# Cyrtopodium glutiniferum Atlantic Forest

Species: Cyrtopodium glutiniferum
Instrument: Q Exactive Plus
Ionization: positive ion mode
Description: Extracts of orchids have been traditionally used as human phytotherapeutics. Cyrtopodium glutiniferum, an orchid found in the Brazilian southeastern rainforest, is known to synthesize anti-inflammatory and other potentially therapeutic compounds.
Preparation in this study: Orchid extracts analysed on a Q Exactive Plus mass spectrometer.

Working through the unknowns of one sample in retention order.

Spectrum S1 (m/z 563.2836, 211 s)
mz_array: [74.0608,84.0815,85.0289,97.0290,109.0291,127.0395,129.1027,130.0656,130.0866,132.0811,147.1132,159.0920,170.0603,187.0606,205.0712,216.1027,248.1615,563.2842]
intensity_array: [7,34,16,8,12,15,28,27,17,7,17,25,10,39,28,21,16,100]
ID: Small ions: 147.1132 C6H15N2O2+, 132.0811 C9H10N+, 130.0866 C6H12NO2+, 130.0656 C9H8N+, 129.1027 C6H13N2O+, 127.0395 C6H7O3+, 109.0291 C6H5O2+, 97.0290 C5H5O2+, 85.0289 C4H5O2+, 84.0815 C5H10N+, 74.0608 C3H8NO+. Often a marker: 130.0656 (indole methylene), 84.0815 (lysine or pipecolate immonium); isomers are possible. Ranked ion formulas (unconfirmed): C26H39N6O8+, score 0.21.

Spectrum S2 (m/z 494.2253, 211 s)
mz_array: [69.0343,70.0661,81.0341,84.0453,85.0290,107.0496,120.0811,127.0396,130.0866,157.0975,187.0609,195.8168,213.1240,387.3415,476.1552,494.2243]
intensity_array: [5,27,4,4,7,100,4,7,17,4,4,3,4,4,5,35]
label: ["C4H5O+",null,null,null,"C4H5O2+","C7H7O+",null,"C6H7O3+",null,null,null,null,null,null,null,"C21H36NO12+ (precursor)"]
ID: Ion formula probably C21H36NO12+.

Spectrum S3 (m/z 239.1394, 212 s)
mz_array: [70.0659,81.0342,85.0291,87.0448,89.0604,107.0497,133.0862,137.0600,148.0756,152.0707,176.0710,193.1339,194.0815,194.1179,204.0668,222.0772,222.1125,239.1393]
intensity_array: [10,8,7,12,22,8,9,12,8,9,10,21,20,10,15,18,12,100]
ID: Precursor loses NH3 to 222.1125, CH3NO to 194.1179, C2H7N to 194.0815, CH2O2 to 193.1339. Small ions: 133.0862 C6H13O3+, 107.0497 C7H7O+, 89.0604 C4H9O2+, 87.0448 C4H7O2+, 85.0291 C4H5O2+, 81.0342 C5H5O+, 70.0659 C4H8N+. Often a marker: 133.0862 (polyethylene glycol unit), 89.0604 (polyethylene glycol unit), 70.0659 (proline immonium); isomers are possible.

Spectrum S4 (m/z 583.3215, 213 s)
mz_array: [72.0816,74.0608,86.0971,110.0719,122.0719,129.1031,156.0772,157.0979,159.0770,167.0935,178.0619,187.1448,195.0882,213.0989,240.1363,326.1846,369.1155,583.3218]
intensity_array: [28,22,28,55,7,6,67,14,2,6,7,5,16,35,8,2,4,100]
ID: Small ions: 167.0935 C7H11N4O+, 157.0979 C7H13N2O2+, 156.0772 C6H10N3O2+, 129.1031 C6H13N2O+, 122.0719 C6H8N3+, 110.0719 C5H8N3+, 86.0971 C5H12N+, 74.0608 C3H8NO+, 72.0816 C4H10N+. Often a marker: 110.0719 (histidine immonium), 86.0971 (leucine or isoleucine immonium); isomers are possible. Ranked ion formulas (unconfirmed): C25H43N8O8+, score 0.11.

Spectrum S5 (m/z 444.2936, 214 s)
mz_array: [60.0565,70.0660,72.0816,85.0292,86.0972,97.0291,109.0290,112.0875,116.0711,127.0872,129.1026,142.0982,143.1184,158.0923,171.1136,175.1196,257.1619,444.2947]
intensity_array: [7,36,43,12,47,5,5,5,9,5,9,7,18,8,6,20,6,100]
label: [null,"C4H8N+","C4H10N+","C4H5O2+","C5H12N+","C5H5O2+","C6H5O2+","C5H10N3+","C5H10NO2+","C6H11N2O+","C6H13N2O+","C6H12N3O+","C7H15N2O+",null,"C8H15N2O2+","C6H15N4O2+","C11H21N4O3+","C19H38N7O5+ (precursor)"]
ID: Ion formula probably C19H38N7O5+.

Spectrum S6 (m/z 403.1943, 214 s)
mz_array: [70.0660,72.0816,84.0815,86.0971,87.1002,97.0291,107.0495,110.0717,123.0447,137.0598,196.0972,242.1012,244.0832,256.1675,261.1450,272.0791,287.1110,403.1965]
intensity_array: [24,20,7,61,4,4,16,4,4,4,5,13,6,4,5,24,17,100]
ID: Small ions: 123.0447 C7H7O2+, 110.0717 C5H8N3+, 107.0495 C7H7O+, 97.0291 C5H5O2+, 86.0971 C5H12N+, 84.0815 C5H10N+, 72.0816 C4H10N+, 70.0660 C4H8N+. Often a marker: 86.0971 (leucine or isoleucine immonium), 70.0660 (proline immonium); isomers are possible.

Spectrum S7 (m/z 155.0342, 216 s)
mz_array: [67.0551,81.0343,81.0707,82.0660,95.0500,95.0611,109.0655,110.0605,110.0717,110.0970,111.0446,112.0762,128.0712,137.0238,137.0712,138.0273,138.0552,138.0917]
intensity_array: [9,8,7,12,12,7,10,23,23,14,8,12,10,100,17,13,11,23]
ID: Likely formula C7H6O4 ([M+H]+, ion C7H7O4+). Much of the strong signal is not assigned to this ion.

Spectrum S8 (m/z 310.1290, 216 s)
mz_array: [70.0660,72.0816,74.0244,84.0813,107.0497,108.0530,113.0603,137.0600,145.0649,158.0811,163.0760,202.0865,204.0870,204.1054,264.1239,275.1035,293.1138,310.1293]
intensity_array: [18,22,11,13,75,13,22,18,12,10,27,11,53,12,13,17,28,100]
label: ["C4H8N+","C4H10N+","C2H4NO2+","C5H10N+","C7H7O+",null,"C6H9O2+","C8H9O2+","C10H9O+","C7H12NO3+","C10H11O2+","C12H12NO2+","C8H14NO5+",null,"C14H18NO4+ (loss of CH2O2)",null,null,"C15H20NO6+ (precursor)"]
ID: Likely formula C15H19NO6 ([M+H]+, ion C15H20NO6+). Class: Carboxylic acids and derivatives.
